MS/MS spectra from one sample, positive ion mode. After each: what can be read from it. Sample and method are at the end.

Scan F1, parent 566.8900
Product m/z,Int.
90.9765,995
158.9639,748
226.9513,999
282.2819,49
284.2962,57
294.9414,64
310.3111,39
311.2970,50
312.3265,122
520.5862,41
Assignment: Reads as inorganic or metal-containing ion. RT 400 s.

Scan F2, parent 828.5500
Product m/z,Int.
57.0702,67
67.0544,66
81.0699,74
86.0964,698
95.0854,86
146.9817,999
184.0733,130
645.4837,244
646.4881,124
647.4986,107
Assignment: C46H80NNaO8P+; most likely C46H80NO8P as [M+Na]+. No structure assigned. RT 412 s.

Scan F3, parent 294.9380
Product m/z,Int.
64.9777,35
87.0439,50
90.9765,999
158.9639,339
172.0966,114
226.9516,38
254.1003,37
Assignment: Reads as inorganic or metal-containing ion. RT 394 s.

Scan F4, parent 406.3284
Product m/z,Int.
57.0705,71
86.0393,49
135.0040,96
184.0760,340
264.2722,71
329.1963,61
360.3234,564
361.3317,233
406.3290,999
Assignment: Losses from the precursor: CH2O2 to 360.3234. Low-mass fragments fit 57.0705 C4H9+. Formula candidates: C20H44N3O5+ (77% of fragment height). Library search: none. RT 405 s.

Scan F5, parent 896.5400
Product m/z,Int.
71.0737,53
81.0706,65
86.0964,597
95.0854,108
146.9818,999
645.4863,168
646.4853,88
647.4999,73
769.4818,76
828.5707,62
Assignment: Low-mass fragments fit 95.0854 C7H11+, 86.0964 C5H12N+, 81.0706 C6H9+. No formula scored well. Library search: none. RT 408 s.

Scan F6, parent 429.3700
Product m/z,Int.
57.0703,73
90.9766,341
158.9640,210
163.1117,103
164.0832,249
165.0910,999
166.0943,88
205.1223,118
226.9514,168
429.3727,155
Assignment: C29H49O2+; most likely C29H48O2 as [M+H]+. No structure assigned. Likely class: Prenol lipids. RT 401 s.
Chance of each structure: 0.13 Cc1c(C)c2c(c(C)c1O)CCC(C)(C=CCC(C)CCCC(C)CCCC(C)C)O2 as [M+H]+; 0.07 Cc1c(C)c2c(c(C)c1O)CCC(C)(CCCC(C)CCCC(C)CCCC(C)(C)O)O2 as [M+H-H2O]+; 0.04 13-hydroxy-alpha-tocopherol, Cc1c(C)c2c(c(C)c1O)CCC(C)(CCCC(C)CCCC(C)CCCC(C)CO)O2 as [M+H-H2O]+; 0.76 not listed

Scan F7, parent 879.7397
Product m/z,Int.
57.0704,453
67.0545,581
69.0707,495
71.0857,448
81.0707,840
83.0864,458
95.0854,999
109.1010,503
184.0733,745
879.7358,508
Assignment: Low-mass fragments fit 95.0854 C7H11+, 81.0707 C6H9+, 67.0545 C5H7+. No formula scored well. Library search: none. RT 407 s.

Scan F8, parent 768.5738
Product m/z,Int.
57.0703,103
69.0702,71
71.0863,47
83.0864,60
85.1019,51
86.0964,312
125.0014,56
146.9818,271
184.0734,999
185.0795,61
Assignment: Low-mass fragments fit 86.0964 C5H12N+, 69.0702 C5H9+, 57.0703 C4H9+. No formula scored well. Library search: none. RT 410 s.

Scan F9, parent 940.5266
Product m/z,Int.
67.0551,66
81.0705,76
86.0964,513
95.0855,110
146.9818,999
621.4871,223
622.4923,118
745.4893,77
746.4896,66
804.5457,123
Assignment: Low-mass fragments fit 95.0855 C7H11+, 86.0964 C5H12N+, 81.0705 C6H9+. No formula scored well. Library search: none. RT 409 s.

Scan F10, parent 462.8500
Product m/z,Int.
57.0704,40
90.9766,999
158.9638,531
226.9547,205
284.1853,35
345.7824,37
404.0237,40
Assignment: Reads as salt cluster ion (C4H8O10Cl2Na6K+). RT 406 s.

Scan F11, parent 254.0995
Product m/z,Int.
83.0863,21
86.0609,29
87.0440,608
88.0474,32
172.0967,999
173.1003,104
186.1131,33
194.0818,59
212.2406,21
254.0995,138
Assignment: Peaks explained: 194.0818 C10H12NO3+, 172.0967 C8H14NO3+, 87.0440 C4H7O2+. [M+Na]+ of C10H17NO5; best candidate, uncertain: 2-[acetyl(2-acetyloxyethyl)amino]ethyl acetate, CC(=O)OCCN(CCOC(C)=O)C(C)=O. RT 393 s.
Chance of each structure for C10H17NO5 [M+Na]+: 0.65 2-[acetyl(2-acetyloxyethyl)amino]ethyl acetate, CC(=O)OCCN(CCOC(C)=O)C(C)=O; 0.35 not listed

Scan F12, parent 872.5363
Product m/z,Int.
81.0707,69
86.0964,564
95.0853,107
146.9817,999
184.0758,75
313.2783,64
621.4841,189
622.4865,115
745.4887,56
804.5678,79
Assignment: Low-mass fragments fit 95.0853 C7H11+, 86.0964 C5H12N+, 81.0707 C6H9+. No formula scored well. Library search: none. RT 414 s.

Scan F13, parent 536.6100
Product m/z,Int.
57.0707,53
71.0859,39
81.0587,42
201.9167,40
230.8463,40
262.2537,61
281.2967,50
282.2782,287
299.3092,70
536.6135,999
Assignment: Tentative composition C37H78N+. This scan alone may not settle the call. RT 396 s.

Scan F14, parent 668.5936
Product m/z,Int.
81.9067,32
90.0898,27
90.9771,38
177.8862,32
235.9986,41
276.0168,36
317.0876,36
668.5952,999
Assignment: The ion is C42H79NNaO3+. This ion alone may not settle the call. RT 410 s.

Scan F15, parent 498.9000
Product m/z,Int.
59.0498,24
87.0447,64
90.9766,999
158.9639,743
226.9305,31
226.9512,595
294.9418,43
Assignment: Reads as salt cluster ion (C7H3O10F6Na6+). RT 403 s.

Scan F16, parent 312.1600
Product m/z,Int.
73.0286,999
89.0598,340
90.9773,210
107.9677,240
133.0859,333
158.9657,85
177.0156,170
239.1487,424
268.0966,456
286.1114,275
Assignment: Low-mass fragments fit 133.0859 C6H13O3+, 89.0598 C4H9O2+, 73.0286 C3H5O2+. No formula scored well. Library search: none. RT 398 s.

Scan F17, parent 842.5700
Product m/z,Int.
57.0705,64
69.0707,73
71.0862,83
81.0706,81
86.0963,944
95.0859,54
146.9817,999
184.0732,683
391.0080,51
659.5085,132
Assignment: Fragments: 146.9817 C2H5NaO4P+, 86.0963 C5H12N+, 71.0862 C5H11+. C47H82NNaO8P+; most likely C47H82NO8P as [M+Na]+. No structure assigned. Likely class: Glycerophospholipids. RT 407 s.

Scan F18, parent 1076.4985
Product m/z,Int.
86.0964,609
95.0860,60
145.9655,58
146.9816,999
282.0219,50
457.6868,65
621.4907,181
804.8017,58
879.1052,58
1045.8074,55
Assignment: Low-mass fragments fit 95.0860 C7H11+, 86.0964 C5H12N+. No formula scored well. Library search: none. RT 413 s.

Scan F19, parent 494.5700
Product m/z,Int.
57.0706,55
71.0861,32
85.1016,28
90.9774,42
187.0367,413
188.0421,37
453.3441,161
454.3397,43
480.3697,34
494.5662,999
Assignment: Low-mass fragments fit 85.1016 C6H13+, 71.0861 C5H11+, 57.0706 C4H9+. No formula scored well. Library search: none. RT 399 s.

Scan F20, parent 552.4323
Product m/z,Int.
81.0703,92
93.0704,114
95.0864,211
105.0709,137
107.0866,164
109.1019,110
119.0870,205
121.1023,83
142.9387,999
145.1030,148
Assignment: Low-mass fragments fit 109.1019 C8H13+, 95.0864 C7H11+, 93.0704 C7H9+. No formula scored well. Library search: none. RT 402 s.

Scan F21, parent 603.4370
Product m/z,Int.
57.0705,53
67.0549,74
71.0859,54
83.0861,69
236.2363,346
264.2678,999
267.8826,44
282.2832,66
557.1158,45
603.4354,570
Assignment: Low-mass fragments fit 83.0861 C6H11+, 71.0859 C5H11+, 67.0549 C5H7+. Formula candidates: C35H59N2O6+ (73% of fragment height). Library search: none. RT 395 s.

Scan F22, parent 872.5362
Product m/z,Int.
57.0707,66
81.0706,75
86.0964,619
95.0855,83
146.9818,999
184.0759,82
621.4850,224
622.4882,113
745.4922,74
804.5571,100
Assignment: Low-mass fragments fit 95.0855 C7H11+, 86.0964 C5H12N+, 81.0706 C6H9+. No formula scored well. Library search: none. RT 392 s.

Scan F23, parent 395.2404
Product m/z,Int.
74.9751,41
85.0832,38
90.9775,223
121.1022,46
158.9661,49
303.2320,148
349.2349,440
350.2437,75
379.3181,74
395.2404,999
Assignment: Losses from the precursor: CH2O2 to 349.2349. Fragment formulas: 349.2349 C19H34NaO4+, 303.2320 C20H31O2+. Tentative composition C20H36NaO6+. RT 408 s.

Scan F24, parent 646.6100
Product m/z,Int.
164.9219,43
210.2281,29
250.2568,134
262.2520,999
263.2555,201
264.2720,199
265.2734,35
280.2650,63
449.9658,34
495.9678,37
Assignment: C42H80NO3+; most likely C42H79NO3 as [M+H]+. No structure assigned. This scan alone may not settle the call. RT 412 s.

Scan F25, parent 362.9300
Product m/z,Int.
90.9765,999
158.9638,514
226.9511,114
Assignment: Reads as salt cluster ion (C2H9O10SNa6+). RT 412 s.

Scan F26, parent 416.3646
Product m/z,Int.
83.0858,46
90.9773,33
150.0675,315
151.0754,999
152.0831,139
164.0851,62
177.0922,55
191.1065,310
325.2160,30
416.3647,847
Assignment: Formula candidates: C24H51NO2P+ (59% of fragment height). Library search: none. RT 390 s.

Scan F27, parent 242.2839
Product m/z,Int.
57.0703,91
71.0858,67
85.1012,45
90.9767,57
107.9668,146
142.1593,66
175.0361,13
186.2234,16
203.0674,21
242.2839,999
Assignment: Main product ions: 142.1593 C9H20N+, 85.1012 C6H13+, 71.0858 C5H11+, 57.0703 C4H9+. The ion is C16H36N+. RT 393 s.

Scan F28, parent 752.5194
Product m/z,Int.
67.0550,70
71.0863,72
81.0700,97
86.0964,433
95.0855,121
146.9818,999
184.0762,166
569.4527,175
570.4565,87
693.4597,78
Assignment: Fragments: 184.0762 C12H10NO+, 146.9818 C2H5NaO4P+, 95.0855 C7H11+, 86.0964 C5H12N+. C40H76NNaO8P+; most likely C40H76NO8P as [M+Na]+. No structure assigned. RT 408 s.

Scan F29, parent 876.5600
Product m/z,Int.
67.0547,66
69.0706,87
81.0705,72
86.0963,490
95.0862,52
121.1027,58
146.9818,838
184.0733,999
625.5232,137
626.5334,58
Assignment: Low-mass fragments fit 86.0963 C5H12N+, 81.0705 C6H9+, 69.0706 C5H9+. No formula scored well. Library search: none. RT 405 s.

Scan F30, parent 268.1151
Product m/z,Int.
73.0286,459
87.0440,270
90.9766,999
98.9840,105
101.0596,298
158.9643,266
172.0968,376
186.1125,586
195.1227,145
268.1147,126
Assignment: Low-mass fragments fit 87.0440 C4H7O2+, 73.0286 C3H5O2+. No formula scored well. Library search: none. RT 393 s.

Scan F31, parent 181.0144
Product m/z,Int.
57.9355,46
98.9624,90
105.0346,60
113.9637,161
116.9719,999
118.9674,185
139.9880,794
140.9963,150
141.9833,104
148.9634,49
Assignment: Reads as inorganic or metal-containing ion. RT 397 s.

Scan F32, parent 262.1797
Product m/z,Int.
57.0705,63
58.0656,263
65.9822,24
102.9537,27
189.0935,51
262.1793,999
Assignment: Assigned ions: 58.0656 C3H8N+, 57.0705 C4H9+. The ion is C16H24NO2+. RT 389 s.
Chance of each structure for C16H25NO3 [M+H-H2O]+: 0.30 Axomadol, COc1cccc(C2(O)CC(O)CCC2CN(C)C)c1; 0.70 not listed

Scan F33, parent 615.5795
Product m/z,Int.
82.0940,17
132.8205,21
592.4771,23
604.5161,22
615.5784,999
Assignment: The ion is C38H76N2NaO2+. This ion alone may not settle the call. RT 394 s.

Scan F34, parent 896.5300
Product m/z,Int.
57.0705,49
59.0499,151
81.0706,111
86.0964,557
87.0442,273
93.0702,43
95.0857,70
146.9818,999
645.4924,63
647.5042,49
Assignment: Low-mass fragments fit 87.0442 C4H7O2+, 86.0964 C5H12N+, 59.0499 C3H7O+. No formula scored well. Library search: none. RT 397 s.

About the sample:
Source: Homo sapiens
MS platform: Q Exactive
Preparation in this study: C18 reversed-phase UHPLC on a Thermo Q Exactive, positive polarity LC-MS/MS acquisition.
Material: blood plasma
Method: C18 RP-UHPLC, positive mode, Q Exactive
Study: ONR HumanStudy
Tags: Sleep
Accession: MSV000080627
